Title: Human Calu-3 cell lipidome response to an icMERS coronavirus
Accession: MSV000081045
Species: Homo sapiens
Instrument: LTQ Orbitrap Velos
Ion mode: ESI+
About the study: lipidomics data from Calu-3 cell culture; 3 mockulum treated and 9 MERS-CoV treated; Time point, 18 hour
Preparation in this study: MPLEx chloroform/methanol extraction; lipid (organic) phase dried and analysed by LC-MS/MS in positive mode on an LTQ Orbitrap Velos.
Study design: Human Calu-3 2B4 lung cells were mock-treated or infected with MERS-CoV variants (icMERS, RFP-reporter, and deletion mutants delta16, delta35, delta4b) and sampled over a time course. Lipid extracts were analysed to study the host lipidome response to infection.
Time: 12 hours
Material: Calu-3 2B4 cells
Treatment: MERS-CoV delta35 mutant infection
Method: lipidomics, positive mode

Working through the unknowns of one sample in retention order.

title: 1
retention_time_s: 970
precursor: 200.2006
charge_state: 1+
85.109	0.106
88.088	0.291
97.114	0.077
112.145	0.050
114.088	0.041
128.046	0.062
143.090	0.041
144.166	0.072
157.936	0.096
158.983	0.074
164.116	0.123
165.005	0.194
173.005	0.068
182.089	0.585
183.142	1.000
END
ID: Ion formula probably C12H26NO+.

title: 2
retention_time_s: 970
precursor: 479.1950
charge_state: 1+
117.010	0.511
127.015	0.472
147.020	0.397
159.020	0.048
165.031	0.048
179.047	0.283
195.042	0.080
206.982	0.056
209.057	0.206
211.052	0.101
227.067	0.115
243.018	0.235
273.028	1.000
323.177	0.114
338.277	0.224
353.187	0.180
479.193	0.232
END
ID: C21H37O8P2+; most likely C21H36O8P2 as [M+H]+. No structure assigned.
Structure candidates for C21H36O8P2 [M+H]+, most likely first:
  COP(=O)(OC)OCC1(CO)COP(Oc2ccc(C(C)(C)C)cc2C(C)(C)C)OC1 (in silico) 0.13
  other 0.87

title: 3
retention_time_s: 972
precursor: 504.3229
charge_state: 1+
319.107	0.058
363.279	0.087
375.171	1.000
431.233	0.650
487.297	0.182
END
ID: Mass differences fit NH3 to 487.297. Ion formula probably C29H47NO4P+.
Structure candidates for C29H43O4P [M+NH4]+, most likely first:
  CC(C)(C)c1cc2c(c(C(C)(C)C)c1)OP(=O)(O)Oc1c(cc(C(C)(C)C)cc1C(C)(C)C)C2 0.47
  other 0.53

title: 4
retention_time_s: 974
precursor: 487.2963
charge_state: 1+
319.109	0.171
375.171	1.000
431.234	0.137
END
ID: Mass differences fit C4H8 to 431.234. [M+H]+ of C29H43O4P; best candidate, uncertain: CC(C)(C)c1cc2c(c(C(C)(C)C)c1)OP(=O)(O)Oc1c(cc(C(C)(C)C)cc1C(C)(C)C)C2.
Structure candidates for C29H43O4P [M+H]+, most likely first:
  CC(C)(C)c1cc2c(c(C(C)(C)C)c1)OP(=O)(O)Oc1c(cc(C(C)(C)C)cc1C(C)(C)C)C2 0.53
  CC(C)(C)c1ccc2c(C(C)(C)C)c1Cc1c(C(C)(C)C)ccc(c1C(C)(C)C)OP(=O)(O)O2 0.04
  COP1(=O)Oc2c(cc(C(C)(C)C)cc2C(C)(C)C)-c2cc(C(C)(C)C)cc(C(C)(C)C)c2O1 0.04
  CC(C)(C)c1cc2c(c(C(C)(C)C)c1)Cc1c(cc(C(C)(C)C)cc1C(C)(C)C)OP(=O)(O)O2 0.04
  other 0.35

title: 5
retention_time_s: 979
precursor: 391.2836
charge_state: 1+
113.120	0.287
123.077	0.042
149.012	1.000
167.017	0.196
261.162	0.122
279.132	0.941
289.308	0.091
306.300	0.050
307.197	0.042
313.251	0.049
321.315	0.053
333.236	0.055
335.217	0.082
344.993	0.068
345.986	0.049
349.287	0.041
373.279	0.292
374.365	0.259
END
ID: Ion formula probably C24H39O4+. Some main peaks are unassigned, so the spectrum may be mixed.

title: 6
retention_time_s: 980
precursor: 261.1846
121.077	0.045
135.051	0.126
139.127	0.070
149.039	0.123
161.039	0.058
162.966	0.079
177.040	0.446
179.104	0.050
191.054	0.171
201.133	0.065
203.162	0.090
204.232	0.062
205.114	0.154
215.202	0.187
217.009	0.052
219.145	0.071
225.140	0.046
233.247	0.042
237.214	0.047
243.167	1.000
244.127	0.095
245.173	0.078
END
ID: Ion formula probably C17H25O2+. A better scan would help confirm this.

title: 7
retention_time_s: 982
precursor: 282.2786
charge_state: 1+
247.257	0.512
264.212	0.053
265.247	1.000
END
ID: The ion is C18H36NO+. A better scan would help confirm this. Some main peaks are unassigned, so the spectrum may be mixed.

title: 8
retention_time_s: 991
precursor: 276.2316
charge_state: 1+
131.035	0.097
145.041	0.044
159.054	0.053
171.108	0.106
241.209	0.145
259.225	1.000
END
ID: Ion formula probably C18H30NO+. Some main peaks are unassigned, so the spectrum may be mixed.

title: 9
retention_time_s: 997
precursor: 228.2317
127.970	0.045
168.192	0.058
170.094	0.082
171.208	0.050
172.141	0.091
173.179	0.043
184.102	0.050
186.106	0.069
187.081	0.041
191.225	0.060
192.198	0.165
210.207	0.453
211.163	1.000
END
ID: Ion formula probably C14H30NO+.

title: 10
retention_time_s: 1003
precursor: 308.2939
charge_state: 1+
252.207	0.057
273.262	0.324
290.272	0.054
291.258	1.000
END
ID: The ion is C20H38NO+. A better scan would help confirm this.

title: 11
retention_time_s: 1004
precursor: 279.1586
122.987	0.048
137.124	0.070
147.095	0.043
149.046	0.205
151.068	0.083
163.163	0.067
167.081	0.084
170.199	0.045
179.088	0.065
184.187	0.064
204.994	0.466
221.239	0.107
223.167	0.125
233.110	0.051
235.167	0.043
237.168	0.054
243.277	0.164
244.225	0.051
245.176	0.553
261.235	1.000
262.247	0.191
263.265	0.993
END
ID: Ion formula probably C16H23O4+. A better scan would help confirm this. Some main peaks are unassigned, so the spectrum may be mixed.

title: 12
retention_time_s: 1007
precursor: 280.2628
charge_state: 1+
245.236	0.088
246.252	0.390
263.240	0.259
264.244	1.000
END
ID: The ion is C18H34NO+. A better scan would help confirm this.

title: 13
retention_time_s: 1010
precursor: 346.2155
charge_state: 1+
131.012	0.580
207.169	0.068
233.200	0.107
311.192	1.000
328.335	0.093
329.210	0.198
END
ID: Ion formula probably C24H28NO+. A better scan would help confirm this. Some main peaks are unassigned, so the spectrum may be mixed.

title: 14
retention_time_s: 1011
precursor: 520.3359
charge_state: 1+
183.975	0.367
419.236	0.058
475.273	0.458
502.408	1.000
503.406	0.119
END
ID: The ion is C26H51NO7P+. A better scan would help confirm this.

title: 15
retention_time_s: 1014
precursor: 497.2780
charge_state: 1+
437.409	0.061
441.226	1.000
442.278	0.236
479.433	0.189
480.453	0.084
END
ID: Ion formula probably C28H43NaO4P+. Another ion of the same compound would help confirm this.

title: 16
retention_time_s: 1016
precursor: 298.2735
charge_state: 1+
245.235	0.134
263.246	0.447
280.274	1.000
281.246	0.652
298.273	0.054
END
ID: Mass differences fit NH3 to 281.246. Ion formula probably C18H36NO2+. Some main peaks are unassigned, so the spectrum may be mixed.

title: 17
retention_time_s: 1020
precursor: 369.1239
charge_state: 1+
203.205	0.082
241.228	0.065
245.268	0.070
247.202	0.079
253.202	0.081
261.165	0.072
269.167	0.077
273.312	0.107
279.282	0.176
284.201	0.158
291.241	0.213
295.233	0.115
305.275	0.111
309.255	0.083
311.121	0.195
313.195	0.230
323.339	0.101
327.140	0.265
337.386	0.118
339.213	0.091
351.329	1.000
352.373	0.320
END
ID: Ion formula probably C21H22O4P+. A better scan would help confirm this.

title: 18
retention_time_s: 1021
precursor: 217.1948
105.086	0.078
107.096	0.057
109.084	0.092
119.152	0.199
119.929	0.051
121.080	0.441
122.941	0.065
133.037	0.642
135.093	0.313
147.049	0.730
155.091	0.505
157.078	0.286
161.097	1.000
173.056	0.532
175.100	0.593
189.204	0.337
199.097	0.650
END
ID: The ion is C16H25+. A better scan would help confirm this. Some main peaks are unassigned, so the spectrum may be mixed.

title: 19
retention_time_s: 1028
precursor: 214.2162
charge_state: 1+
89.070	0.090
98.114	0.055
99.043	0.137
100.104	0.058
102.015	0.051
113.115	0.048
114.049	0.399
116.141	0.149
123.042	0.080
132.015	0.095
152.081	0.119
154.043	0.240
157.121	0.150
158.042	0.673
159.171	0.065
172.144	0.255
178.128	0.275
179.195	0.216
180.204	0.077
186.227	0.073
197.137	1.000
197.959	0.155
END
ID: No confident match or formula.

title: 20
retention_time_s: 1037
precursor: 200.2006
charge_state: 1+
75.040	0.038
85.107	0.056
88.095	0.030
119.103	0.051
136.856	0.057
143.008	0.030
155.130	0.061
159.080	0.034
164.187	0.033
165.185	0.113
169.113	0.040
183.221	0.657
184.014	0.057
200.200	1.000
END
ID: Ion formula probably C12H26NO+. A better scan would help confirm this.

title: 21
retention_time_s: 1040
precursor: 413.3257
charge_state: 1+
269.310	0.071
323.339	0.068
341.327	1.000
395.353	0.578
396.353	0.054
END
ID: Ion formula probably C24H45O5+. A better scan would help confirm this.

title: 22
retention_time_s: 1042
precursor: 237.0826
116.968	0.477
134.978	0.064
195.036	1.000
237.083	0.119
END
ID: Likely calcium adduct ion: CaC8H21O3S+.
